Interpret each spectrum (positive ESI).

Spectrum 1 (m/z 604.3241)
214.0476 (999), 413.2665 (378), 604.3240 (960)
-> Main product ions: 413.2665 C24H38NaO4+, 214.0476 C10H9NNaO3+. Best ion formula, uncertain: C34H47NNaO7+. Estimated probability 0.64. Observed at 534 s.
Chance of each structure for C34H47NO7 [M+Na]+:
  CC(CCC(=O)O)C1CCC2C3C(O)CC4CC(OC(=O)CC5C(=O)Nc6ccccc65)CCC4(C)C3CC(O)C12C (in silico): 0.23
  something else: 0.77

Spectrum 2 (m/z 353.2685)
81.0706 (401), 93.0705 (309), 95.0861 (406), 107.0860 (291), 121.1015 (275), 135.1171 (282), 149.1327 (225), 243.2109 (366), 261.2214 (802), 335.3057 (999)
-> Assigned ions: 261.2214 C18H29O+, 243.2109 C18H27+, 107.0860 C8H11+, 95.0861 C7H11+, 93.0705 C7H9+, 81.0706 C6H9+. Ion formula C21H37O4+; adduct and structure open. Estimated probability 1.00. Observed at 535 s.

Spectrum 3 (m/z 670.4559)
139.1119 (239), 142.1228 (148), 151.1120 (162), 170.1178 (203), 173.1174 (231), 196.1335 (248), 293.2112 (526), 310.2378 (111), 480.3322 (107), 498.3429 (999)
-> Small ions: 151.1120 C10H15O+, 142.1228 C8H16NO+, 139.1119 C9H15O+. Candidate ion formulas, none certain: C36H64NO10+ 0.38. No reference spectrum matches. Observed at 535 s.

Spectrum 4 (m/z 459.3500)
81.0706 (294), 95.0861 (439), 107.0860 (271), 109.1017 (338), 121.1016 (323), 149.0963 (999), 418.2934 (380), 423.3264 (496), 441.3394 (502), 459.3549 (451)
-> Precursor loses H2O to 441.3394. Small ions: 149.0963 C10H13O+, 121.1016 C9H13+, 109.1017 C8H13+, 95.0861 C7H11+, 81.0706 C6H9+. No formula scored well. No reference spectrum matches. Observed at 536 s.

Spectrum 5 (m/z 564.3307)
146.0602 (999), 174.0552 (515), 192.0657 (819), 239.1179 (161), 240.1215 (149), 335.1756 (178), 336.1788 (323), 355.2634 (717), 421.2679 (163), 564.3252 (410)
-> C34H46NO6+; most likely C34H45NO6 as [M+H]+. No structure assigned. Class: Steroids and steroid derivatives. This scan alone may not settle the call. Estimated probability 0.86. Observed at 536 s.
Chance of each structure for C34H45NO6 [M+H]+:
  CC(CCC(=O)O)C1CCC2C3C(=O)CC4CC(OC(=O)CC5C(=O)Nc6ccccc65)CCC4(C)C3CCC12C (in silico): 0.12
  CC(CCC(=O)O)C1CCC2C3CCC4CC(OC(=O)CC5C(=O)Nc6ccccc65)CCC4(C)C3CC(=O)C12C (in silico): 0.04
  something else: 0.84

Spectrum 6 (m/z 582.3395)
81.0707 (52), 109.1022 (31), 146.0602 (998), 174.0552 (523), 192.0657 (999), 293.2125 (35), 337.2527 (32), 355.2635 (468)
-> C34H48NO7+; most likely C34H47NO7 as [M+H]+. No structure assigned. Class: Steroids and steroid derivatives. This scan alone may not settle the call. Estimated probability 0.82. Observed at 538 s.
Chance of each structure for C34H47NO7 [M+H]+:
  CC(CCC(=O)O)C1CCC2C3C(O)CC4CC(OC(=O)CC5C(=O)Nc6ccccc65)CCC4(C)C3CC(O)C12C (in silico): 0.13
  something else: 0.87

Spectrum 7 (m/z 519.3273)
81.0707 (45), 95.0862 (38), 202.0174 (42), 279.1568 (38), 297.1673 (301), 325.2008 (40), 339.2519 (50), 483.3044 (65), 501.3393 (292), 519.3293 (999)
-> Small ions: 95.0862 C7H11+, 81.0707 C6H9+. No formula scored well. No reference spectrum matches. Observed at 541 s.

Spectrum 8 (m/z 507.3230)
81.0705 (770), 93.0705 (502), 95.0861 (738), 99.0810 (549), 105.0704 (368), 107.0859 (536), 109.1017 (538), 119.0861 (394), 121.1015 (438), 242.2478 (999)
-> Small ions: 109.1017 C8H13+, 107.0859 C8H11+, 99.0810 C6H11O+, 95.0861 C7H11+, 81.0705 C6H9+. Candidate ion formulas, none certain: C31H43N2O4+ 0.11. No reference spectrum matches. Observed at 542 s.

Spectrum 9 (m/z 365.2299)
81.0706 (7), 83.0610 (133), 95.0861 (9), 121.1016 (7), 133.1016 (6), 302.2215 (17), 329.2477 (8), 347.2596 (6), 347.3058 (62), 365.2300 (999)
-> Ion formula C19H34NaO5+; adduct and structure open. Another ion of the same compound would help confirm this. Observed at 543 s.

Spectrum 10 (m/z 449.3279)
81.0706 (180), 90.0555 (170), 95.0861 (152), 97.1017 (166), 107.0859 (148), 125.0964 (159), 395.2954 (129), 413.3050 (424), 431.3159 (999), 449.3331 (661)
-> Precursor loses 3 H2O to 395.2954. Small ions: 125.0964 C8H13O+, 97.1017 C7H13+, 95.0861 C7H11+, 90.0555 C3H8NO2+, 81.0706 C6H9+. No formula scored well. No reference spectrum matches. Observed at 544 s.

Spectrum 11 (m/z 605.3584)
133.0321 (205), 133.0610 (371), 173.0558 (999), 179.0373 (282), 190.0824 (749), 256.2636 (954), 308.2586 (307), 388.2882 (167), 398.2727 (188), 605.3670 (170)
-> Small ions: 173.0558 C6H9N2O4+. No formula scored well. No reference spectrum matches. Observed at 545 s.

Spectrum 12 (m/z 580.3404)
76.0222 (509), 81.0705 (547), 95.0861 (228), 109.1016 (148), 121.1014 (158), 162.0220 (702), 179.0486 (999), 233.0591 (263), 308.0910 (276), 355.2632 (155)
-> Peaks explained: 162.0220 C5H8NO3S+, 81.0705 C6H9+, 76.0222 C2H6NS+. C30H50N3O6S+; most likely C30H49N3O6S as [M+H]+. No structure assigned. Class: Carboxylic acids and derivatives. Estimated probability 0.89. Observed at 546 s.
Chance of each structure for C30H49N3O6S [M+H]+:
  CC(C)=CCCC(C)=CCCC(C)=CCCC(C)=CCSCC(NC(=O)CCC(N)C(=O)O)C(=O)NCC(=O)O: 0.47
  CC(C)=CCCC(C)=CCCC(C)=CCCC(C)=CCNC(CCC(=O)NC(CS)C(=O)NCC(=O)O)C(=O)O: 0.14
  something else: 0.39

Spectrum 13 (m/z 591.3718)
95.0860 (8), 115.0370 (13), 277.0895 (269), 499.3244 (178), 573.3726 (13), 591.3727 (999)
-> Candidate ion formulas, none certain: C28H56NaO11+ 0.42. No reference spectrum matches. Observed at 547 s.

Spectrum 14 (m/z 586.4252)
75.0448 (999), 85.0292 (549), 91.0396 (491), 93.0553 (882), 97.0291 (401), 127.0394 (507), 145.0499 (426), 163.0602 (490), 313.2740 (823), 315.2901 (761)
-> Small ions: 127.0394 C6H7O3+, 93.0553 C3H9O3+, 91.0396 C3H7O3+, 85.0292 C4H5O2+, 75.0448 C3H7O2+. Candidate ion formulas, none certain: C32H61NO6P+ 0.11. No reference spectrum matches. Observed at 548 s.

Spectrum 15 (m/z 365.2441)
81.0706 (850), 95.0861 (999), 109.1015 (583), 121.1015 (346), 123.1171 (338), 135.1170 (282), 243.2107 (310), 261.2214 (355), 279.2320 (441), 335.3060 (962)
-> Small ions: 123.1171 C9H15+, 121.1015 C9H13+, 109.1015 C8H13+, 95.0861 C7H11+, 81.0706 C6H9+. No formula scored well. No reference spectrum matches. Observed at 548 s.

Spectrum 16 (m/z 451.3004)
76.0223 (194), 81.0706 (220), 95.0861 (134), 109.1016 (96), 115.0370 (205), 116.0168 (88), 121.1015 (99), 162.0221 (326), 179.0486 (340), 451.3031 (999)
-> Small ions: 121.1015 C9H13+, 109.1016 C8H13+, 95.0861 C7H11+, 81.0706 C6H9+. No formula scored well. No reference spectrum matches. Observed at 549 s.

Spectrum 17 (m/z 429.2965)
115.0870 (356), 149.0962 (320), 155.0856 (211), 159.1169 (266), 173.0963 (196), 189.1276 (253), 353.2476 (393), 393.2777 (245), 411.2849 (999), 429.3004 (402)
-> Small ions: 159.1169 C12H15+, 155.0856 C12H11+, 115.0870 C5H11N2O+. No formula scored well. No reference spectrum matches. Observed at 549 s.

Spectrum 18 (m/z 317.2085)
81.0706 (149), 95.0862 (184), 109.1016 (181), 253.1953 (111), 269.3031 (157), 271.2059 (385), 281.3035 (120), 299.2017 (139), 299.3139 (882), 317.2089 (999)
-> Ion formula C18H30NaO3+; adduct and structure open. Another ion of the same compound would help confirm this. Observed at 549 s.

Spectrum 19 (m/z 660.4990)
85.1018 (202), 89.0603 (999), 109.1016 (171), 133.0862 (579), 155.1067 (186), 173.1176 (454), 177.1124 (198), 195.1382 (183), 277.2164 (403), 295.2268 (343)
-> Small ions: 173.1176 C9H17O3+, 133.0862 C6H13O3+, 109.1016 C8H13+, 89.0603 C4H9O2+, 85.1018 C6H13+. No formula scored well. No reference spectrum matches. Observed at 550 s.

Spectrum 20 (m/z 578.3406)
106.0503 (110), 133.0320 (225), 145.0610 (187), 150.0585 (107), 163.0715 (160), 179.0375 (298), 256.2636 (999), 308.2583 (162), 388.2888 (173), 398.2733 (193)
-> Small ions: 145.0610 C5H9N2O3+, 106.0503 C3H8NO3+. No formula scored well. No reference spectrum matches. Observed at 552 s.

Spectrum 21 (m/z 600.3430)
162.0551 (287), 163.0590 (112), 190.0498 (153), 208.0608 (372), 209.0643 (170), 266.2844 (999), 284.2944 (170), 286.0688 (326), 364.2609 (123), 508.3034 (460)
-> No formula scored well. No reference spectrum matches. Observed at 554 s.

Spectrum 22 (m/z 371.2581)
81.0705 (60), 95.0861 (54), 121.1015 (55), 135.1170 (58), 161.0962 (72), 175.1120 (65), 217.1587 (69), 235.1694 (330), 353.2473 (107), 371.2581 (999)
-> Precursor loses H2O to 353.2473. Main product ions: 353.2473 C24H33O2+, 235.1694 C15H23O2+, 217.1587 C15H21O+, 175.1120 C12H15O+, 161.0962 C11H13O+, 81.0705 C6H9+. [M+H]+ of C24H34O3, probably 3-oxochola-4,6-dien-24-oate, CC(CCC(=O)O)C1CCC2C3C=CC4=CC(=O)CCC4(C)C3CCC12C. Class: Steroids and steroid derivatives. Estimated probability 0.86. Observed at 554 s.
Chance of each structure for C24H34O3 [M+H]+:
  3-oxochola-4,6-dien-24-oate, CC(CCC(=O)O)C1CCC2C3C=CC4=CC(=O)CCC4(C)C3CCC12C: 0.86
  C=CCC1CC2=CC(=O)CCC2(C)C2CCC3(C)C(CC(=O)O)CCC3C12: 0.03
  something else: 0.11

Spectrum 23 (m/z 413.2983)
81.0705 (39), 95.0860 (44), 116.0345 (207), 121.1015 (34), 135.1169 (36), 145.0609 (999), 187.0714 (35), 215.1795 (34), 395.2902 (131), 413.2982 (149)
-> Small ions: 145.0609 C5H9N2O3+, 116.0345 C4H6NO3+. No formula scored well. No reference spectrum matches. Observed at 556 s.

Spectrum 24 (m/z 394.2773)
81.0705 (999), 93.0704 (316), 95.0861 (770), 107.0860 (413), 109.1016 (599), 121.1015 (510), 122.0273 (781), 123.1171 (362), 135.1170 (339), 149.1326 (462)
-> Assigned ions: 122.0273 C3H8NO2S+, 81.0705 C6H9+. [M+H]+ of C23H39NO2S; best candidate, uncertain: S-geranylgeranyl-cysteine, CC(C)=CCCC(C)=CCCC(C)=CCCC(C)=CCSCC(N)C(=O)O. Class: Prenol lipids. Estimated probability 0.59. Observed at 557 s.
Chance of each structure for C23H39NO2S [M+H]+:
  S-geranylgeranyl-cysteine, CC(C)=CCCC(C)=CCCC(C)=CCCC(C)=CCSCC(N)C(=O)O: 0.59
  CC(C)=CCCC(C)=CCC(C=C(C)CCC=C(C)C)SCC(N)C(=O)O: 0.06
  CC(C)=CCCC(C)=CCCC(C)=CCCC(C)=CCNC(CS)C(=O)O: 0.05
  CC(C)=CCCC(C)=CCCC(C)=CCCC(C)=CCOC(=O)C(N)CS: 0.03
  something else: 0.27

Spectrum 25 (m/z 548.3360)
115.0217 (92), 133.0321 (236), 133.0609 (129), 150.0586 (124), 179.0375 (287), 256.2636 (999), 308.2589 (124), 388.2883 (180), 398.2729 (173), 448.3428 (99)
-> Main product ions: 388.2883 C21H42NO3S+, 256.2636 C16H34NO+, 179.0375 C6H11O4S+, 133.0321 C5H9O2S+. Best ion formula, uncertain: C26H50N3O7S+. Estimated probability 0.77. Observed at 557 s.

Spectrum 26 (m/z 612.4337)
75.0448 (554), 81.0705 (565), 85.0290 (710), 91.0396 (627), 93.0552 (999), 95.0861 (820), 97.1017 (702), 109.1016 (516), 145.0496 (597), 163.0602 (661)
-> Fragment formulas: 95.0861 C7H11+, 93.0552 C3H9O3+, 85.0290 C4H5O2+. C30H62NO11+; most likely C30H58O11 as [M+NH4]+. No structure assigned. Estimated probability 0.82. Observed at 559 s.

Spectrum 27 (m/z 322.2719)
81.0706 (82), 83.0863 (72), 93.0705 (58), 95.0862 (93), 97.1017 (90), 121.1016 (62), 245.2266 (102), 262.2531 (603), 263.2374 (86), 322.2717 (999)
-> Small ions: 121.1016 C9H13+, 97.1017 C7H13+, 95.0862 C7H11+, 83.0863 C6H11+, 81.0706 C6H9+. Candidate ion formulas, none certain: C18H37NNaO2+ 0.09. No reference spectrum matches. Observed at 560 s.

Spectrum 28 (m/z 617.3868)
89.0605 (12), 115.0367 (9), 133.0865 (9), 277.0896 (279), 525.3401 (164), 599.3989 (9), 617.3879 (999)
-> Best ion formula, uncertain: C30H58NaO11+. Estimated probability 0.58. Observed at 560 s.

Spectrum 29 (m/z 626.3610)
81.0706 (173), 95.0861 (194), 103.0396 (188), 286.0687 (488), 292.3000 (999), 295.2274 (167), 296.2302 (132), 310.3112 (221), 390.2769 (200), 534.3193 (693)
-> Small ions: 103.0396 C4H7O3+, 95.0861 C7H11+, 81.0706 C6H9+. No formula scored well. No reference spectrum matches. Observed at 561 s.

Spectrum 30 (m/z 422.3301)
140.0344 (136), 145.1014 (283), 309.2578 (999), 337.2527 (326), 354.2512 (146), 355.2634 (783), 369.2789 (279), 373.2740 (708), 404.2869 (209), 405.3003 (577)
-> Small ions: 145.1014 C11H13+, 140.0344 C6H6NO3+. No formula scored well. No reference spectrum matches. Observed at 562 s.

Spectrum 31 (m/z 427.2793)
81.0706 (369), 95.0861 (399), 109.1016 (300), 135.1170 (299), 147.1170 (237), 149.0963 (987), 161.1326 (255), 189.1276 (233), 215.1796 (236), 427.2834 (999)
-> Fragment formulas: 161.1326 C12H17+, 149.0963 C10H13O+, 135.1170 C10H15+, 109.1016 C8H13+, 95.0861 C7H11+, 81.0706 C6H9+. C25H40NaO4+; most likely C25H40O4 as [M+Na]+. No structure assigned. Estimated probability 0.76. Observed at 562 s.

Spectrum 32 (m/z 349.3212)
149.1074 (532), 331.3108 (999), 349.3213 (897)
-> Precursor loses H2O to 331.3108. Peaks explained: 331.3108 C22H39N2+, 149.1074 C9H13N2+. C22H41N2O+; most likely C22H40N2O as [M+H]+. No structure assigned. Estimated probability 0.87. Observed at 565 s.

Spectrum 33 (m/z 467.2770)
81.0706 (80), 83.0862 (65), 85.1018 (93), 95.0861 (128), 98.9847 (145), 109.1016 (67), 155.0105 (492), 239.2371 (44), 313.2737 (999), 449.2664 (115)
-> Precursor loses H2O to 449.2664. Peaks explained: 313.2737 C19H37O3+, 155.0105 C3H8O5P+. Best ion formula, uncertain: C22H44O8P+. Estimated probability 0.68. Observed at 566 s.

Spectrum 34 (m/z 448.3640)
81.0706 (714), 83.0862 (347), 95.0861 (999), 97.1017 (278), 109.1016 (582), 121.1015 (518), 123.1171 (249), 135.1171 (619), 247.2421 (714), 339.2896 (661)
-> Fragments: 339.2896 C21H39O3+, 135.1171 C10H15+, 95.0861 C7H11+, 81.0706 C6H9+. Tentatively Diglyceryl monooleate, CCCCCCCCC=CCCCCCCCC(=O)OCC(O)COCC(O)CO or a related isomer (C24H46O6, [M+NH4]+). Class: Glycerolipids. Estimated probability 0.51. Observed at 568 s.
Chance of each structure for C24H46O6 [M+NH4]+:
  Diglyceryl monooleate, CCCCCCCCC=CCCCCCCCC(=O)OCC(O)COCC(O)CO: 0.28
  [2-(2,3-dihydroxypropoxy)-3-hydroxypropyl] octadec-9-enoate, CCCCCCCCC=CCCCCCCCC(=O)OCC(CO)OCC(O)CO: 0.09
  CCCCCCCCC=CCCCCCCCC(=O)OC(CO)COCC(O)CO: 0.06
  something else: 0.57

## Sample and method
Organism or sample type: Mus musculus
Acquired on: Q Exactive
Study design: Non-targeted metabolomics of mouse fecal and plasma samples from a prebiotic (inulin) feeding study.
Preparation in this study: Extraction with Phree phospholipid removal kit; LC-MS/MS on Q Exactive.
Material: feces
Extract: Phree phospholipid removal kit
Treatment: inulin prebiotic
Title: Plasma and Fecal Samples
Tags: metabolomics, plasma
